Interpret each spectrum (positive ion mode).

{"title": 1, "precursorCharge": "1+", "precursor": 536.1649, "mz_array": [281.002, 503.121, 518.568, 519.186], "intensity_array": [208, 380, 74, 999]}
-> Likely siloxane background ion. This scan alone may not settle the call. Estimated probability 0.93. Observed at 3.4 min.

{"title": 2, "precursorCharge": "1+", "precursor": 652.4094, "mz_array": [131.070, 133.086, 175.096, 177.112, 221.138], "intensity_array": [63, 999, 40, 234, 27], "annotation": ["C6H11O3+", "C6H13O3+", "", "C8H17O4+", ""]}
-> [M+NH4]+ of C28H58O15, probably HO-PEG14-OH, OCCOCCOCCOCCOCCOCCOCCOCCOCCOCCOCCOCCOCCOCCO. Likely class: Organooxygen compounds. Estimated probability 0.82. Observed at 3.7 min.
Chance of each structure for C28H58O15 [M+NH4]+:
82% HO-PEG14-OH, OCCOCCOCCOCCOCCOCCOCCOCCOCCOCCOCCOCCOCCOCCO
18% not listed

{"title": 3, "precursor": 432.2791, "mz_array": [131.070, 133.086, 175.096, 177.112, 221.138, 283.174, 327.201, 371.227, 415.253], "intensity_array": [29, 999, 21, 329, 64, 23, 29, 42, 218], "annotation": ["", "C6H13O3+", "", "C8H17O4+", "C10H21O5+", "", "", "C16H35O9+ (C2H7NO lost)", "C18H39O10+ (NH3 lost)"]}
-> [M+NH4]+ of C18H38O10, probably Nonaethylene glycol, OCCOCCOCCOCCOCCOCCOCCOCCOCCO. Estimated probability 0.77. Observed at 3.7 min.
Chance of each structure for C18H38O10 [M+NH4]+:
77% Nonaethylene glycol, OCCOCCOCCOCCOCCOCCOCCOCCOCCO
23% not listed

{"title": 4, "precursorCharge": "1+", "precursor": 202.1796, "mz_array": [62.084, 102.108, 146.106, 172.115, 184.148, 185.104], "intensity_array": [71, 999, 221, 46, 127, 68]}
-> Best ion formula, uncertain: C11H24NO2+. Much of the strong signal is not assigned to this ion. Observed at 3.7 min.

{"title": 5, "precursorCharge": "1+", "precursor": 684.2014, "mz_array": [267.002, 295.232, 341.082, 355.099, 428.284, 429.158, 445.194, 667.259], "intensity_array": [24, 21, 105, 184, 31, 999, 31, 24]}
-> Likely siloxane background ion. This scan alone may not settle the call. Estimated probability 0.93. Observed at 3.6 min.

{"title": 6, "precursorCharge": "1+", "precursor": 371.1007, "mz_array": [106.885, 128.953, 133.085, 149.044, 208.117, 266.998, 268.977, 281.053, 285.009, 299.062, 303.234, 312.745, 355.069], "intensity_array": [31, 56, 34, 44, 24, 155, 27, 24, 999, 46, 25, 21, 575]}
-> Likely siloxane background ion. This scan alone may not settle the call. Estimated probability 0.93. Observed at 3.5 min.

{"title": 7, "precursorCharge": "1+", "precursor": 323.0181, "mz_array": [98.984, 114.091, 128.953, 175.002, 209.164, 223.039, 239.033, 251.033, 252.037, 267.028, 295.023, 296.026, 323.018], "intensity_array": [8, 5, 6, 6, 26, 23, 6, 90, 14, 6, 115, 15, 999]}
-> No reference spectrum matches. Ranked ion formulas (unconfirmed): C9H13N2O7P2+, score 0.26. Mass differences fit CO to 295.023. Observed at 3.6 min.

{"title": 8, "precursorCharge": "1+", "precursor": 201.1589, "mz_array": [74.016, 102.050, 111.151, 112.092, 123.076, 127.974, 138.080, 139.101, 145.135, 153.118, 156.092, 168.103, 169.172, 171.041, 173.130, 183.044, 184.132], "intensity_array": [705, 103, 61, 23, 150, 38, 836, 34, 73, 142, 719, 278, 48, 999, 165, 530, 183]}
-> Best ion formula, uncertain: C10H21N2O2+. This scan alone may not settle the call. Much of the strong signal is not assigned to this ion. Observed at 3.8 min.

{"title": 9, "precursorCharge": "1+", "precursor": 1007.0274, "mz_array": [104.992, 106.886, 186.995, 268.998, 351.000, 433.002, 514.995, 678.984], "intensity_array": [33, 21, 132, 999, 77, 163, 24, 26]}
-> Likely salt cluster ion: C24H36O24Na13+. Estimated probability 0.54. Observed at 3.2 min.

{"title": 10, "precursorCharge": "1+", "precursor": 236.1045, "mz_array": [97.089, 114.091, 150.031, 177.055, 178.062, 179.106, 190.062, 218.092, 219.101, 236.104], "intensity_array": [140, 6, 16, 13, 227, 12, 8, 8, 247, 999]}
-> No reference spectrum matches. Ranked ion formulas (unconfirmed): C11H14N3O3+, score 0.13; C9H19NO4P+, score 0.10. Observed at 3.4 min.

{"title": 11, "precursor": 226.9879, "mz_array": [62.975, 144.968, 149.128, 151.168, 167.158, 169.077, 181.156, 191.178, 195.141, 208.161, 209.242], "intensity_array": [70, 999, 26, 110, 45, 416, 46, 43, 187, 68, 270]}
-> Likely inorganic or metal-containing ion. This scan alone may not settle the call. Estimated probability 0.78. Observed at 3.3 min.

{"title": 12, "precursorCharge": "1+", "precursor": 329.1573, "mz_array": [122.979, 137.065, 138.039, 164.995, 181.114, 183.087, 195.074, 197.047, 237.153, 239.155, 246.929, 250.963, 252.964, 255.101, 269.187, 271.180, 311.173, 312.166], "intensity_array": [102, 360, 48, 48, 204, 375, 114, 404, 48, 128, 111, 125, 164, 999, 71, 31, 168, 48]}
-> Best ion formula, uncertain: C14H26NaO7+. This scan alone may not settle the call. Observed at 3.3 min.

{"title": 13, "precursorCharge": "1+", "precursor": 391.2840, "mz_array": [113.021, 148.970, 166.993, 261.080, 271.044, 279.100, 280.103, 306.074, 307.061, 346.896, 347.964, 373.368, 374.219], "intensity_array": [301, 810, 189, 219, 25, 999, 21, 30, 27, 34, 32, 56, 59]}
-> Best ion formula, uncertain: C24H39O4+. This scan alone may not settle the call. Much of the strong signal is not assigned to this ion. Observed at 3.4 min.

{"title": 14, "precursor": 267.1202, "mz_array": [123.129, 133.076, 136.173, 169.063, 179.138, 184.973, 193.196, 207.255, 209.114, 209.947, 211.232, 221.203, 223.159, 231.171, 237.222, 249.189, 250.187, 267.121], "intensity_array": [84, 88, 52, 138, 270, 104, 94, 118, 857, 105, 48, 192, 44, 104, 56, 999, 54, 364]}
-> The ion is C12H20NaO5+. This scan alone may not settle the call. Observed at 3.3 min.

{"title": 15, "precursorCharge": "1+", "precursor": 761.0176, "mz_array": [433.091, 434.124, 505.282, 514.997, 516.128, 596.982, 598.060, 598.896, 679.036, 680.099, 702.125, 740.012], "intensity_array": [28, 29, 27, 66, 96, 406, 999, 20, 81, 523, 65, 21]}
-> Likely salt cluster ion: C18H27O18Na10+. This scan alone may not settle the call. Estimated probability 0.84. Observed at 3.2 min.

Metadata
Sample origin: Homo sapiens
Mass spectrometer: LTQ Orbitrap Velos
Method: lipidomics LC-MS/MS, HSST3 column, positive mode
Time: 24 h
Material: primary lung fibroblasts
Treatment: mock infection (control)
Study: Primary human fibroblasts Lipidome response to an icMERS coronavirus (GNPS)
